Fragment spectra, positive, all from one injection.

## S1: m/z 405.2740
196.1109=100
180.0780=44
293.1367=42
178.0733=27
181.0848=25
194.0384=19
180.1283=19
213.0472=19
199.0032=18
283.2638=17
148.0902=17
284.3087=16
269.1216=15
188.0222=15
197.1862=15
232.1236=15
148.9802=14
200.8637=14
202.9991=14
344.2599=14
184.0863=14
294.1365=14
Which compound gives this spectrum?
Ion formula probably C23H37N2O4+. RT 11.9 min.

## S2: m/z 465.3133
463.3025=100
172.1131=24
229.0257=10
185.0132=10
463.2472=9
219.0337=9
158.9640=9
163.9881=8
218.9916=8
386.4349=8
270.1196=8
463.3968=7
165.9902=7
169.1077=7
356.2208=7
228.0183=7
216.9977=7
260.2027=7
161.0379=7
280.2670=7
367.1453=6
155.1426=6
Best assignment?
Small ions: 172.1131 C12H14N+, 169.1077 C7H13N4O+. RT 11.9 min.

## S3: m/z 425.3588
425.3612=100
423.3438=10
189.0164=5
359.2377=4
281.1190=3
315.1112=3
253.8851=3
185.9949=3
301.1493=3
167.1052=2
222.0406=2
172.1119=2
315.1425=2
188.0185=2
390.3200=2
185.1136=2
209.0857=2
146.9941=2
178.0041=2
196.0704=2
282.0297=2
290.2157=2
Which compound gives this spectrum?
Losses from the precursor: H2O + NH3 to 390.3200. Small ions: 172.1119 C12H14N+. RT 12.2 min.

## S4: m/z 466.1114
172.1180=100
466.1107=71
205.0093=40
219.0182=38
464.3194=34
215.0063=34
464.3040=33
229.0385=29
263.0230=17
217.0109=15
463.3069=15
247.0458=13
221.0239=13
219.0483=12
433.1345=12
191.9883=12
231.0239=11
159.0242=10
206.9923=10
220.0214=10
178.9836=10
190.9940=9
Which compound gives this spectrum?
Small ions: 172.1180 C6H14N5O+. RT 12.6 min.

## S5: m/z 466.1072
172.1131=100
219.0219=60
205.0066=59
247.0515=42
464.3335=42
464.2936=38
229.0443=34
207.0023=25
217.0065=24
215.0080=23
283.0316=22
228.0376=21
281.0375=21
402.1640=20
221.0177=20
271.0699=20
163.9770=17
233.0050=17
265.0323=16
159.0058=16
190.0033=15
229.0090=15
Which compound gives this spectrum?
Ranked ion formulas (unconfirmed): C17H21N3NaO11+, score 0.19. Small ions: 172.1131 C12H14N+. RT 12.7 min.

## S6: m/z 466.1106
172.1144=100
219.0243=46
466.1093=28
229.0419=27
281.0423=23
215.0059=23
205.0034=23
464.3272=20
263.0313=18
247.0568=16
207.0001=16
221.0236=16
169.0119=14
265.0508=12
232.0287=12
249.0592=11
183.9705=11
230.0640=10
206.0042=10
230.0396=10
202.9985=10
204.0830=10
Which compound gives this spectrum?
Ranked ion formulas (unconfirmed): C20H24N3O6S2+, score 0.13. Losses from the precursor: C8H13NO5 to 263.0313. RT 12.7 min.

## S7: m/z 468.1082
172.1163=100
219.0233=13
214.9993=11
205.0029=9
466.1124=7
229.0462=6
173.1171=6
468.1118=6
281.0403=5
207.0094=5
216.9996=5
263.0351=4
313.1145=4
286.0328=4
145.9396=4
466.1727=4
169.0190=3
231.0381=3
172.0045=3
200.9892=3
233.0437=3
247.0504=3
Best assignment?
Ranked ion formulas (unconfirmed): C22H23NNaO7S+, score 0.13. RT 12.9 min.

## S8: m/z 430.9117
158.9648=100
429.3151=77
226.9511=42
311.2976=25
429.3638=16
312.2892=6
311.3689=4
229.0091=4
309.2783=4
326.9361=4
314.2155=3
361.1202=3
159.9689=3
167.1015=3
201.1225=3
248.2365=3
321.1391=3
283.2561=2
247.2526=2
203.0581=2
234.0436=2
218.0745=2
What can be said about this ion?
Reads as inorganic or metal-containing ion. Confidence 0.80. RT 14.6 min.

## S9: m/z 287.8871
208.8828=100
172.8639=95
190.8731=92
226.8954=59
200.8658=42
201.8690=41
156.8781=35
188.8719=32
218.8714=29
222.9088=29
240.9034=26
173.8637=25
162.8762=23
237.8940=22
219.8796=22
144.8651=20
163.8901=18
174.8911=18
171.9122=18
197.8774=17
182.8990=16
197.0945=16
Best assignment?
Reads as inorganic or metal-containing ion. A better scan would help confirm this. Confidence 0.69. RT 14.7 min.

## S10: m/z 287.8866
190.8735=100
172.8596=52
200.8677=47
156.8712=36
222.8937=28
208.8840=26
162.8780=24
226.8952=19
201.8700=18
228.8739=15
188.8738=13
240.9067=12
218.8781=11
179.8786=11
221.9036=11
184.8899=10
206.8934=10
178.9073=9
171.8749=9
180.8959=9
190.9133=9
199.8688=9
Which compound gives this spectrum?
Reads as inorganic or metal-containing ion. A better scan would help confirm this. Confidence 0.75. RT 14.7 min.

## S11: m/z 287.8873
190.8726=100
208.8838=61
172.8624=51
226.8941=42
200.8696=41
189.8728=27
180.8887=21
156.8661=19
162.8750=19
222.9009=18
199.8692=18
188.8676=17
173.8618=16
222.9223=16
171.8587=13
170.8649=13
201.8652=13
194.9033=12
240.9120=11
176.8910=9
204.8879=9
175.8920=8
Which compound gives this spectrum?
Reads as inorganic or metal-containing ion. Confidence 0.80. RT 14.7 min.

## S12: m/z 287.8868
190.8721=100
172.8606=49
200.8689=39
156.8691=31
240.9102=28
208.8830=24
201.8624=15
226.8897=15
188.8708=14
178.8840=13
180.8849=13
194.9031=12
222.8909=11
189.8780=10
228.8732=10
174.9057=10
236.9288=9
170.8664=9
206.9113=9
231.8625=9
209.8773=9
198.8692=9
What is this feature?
Reads as inorganic or metal-containing ion. Confidence 0.80. RT 14.8 min.

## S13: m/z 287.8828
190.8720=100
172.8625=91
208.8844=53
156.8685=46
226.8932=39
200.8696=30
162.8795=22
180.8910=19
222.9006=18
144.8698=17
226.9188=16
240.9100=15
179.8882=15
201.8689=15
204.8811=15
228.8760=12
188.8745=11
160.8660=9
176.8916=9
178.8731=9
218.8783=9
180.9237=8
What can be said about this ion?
Reads as inorganic or metal-containing ion. Confidence 0.80. RT 14.8 min.

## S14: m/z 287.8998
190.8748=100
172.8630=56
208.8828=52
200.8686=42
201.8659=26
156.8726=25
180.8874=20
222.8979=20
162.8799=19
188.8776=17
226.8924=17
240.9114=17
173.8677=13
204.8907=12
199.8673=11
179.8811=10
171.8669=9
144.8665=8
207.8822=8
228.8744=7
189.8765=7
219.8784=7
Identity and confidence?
Reads as inorganic or metal-containing ion. Confidence 0.80. RT 14.8 min.

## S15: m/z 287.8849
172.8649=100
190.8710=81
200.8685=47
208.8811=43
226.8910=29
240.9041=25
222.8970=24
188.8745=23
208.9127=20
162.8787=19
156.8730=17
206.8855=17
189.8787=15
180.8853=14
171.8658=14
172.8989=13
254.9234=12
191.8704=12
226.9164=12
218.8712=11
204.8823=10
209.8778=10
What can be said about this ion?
Reads as inorganic or metal-containing ion. A better scan would help confirm this. Confidence 0.78. RT 15.0 min.

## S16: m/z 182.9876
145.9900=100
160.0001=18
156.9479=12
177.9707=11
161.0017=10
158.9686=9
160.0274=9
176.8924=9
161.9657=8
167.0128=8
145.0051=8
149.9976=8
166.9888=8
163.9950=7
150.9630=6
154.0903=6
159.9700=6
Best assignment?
Ion formula probably C9H4NaOS+. Some main peaks are unassigned, so the spectrum may be mixed. RT 15.0 min.

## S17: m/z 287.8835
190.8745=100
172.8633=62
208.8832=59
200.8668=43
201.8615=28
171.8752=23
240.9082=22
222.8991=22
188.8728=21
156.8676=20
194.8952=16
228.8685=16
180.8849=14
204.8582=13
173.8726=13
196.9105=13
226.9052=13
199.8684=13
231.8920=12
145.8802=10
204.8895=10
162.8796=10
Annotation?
Reads as inorganic or metal-containing ion. A better scan would help confirm this. Confidence 0.65. RT 15.1 min.

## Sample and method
Species: Pseudomonas psychrophila
Preparation in this study: Culture on 10% cheese curd agar 3 days, acetonitrile extraction with sonication 1 h, dried, redissolved in methanol; UPLC C18, water/ACN 0.1% formic acid gradient 10-100% B; Bruker compact or Impact II qTOF.
Study design: Pseudomonas psychrophila JB418 was grown on 10% cheese curd agar and extracted with acetonitrile for LC-MS/MS. Individual biological replicates, a pooled replicate, medium controls and solvent blanks were analysed.
This injection: extract: acetonitrile; medium: 10% cheese curd agar; method: Bruker compact qTOF, 90% methanol; strain: JB418
Study: 20200311 Pseudomonas psychrophila sp JB418 MS2
Repository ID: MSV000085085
